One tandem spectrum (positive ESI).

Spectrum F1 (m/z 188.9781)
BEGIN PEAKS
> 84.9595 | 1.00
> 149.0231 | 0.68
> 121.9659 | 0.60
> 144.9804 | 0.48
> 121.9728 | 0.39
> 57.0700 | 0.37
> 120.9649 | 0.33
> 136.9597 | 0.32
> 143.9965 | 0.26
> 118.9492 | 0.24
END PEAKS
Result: Likely inorganic or metal-containing ion. This scan alone may not settle the call. Retention 12.2 min.

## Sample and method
Species: Alternaria
Acquired on: Q Exactive
Preparation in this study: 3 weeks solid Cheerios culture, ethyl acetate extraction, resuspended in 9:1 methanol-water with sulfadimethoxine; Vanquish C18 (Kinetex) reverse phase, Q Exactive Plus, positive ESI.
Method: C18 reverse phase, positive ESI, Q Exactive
Extract: ethyl acetate
Time: 3 weeks
Material: fungal culture extract
Dataset: Chemical and Genetic Fungal Diversity
Tags: LCMS, ALTERNARIA
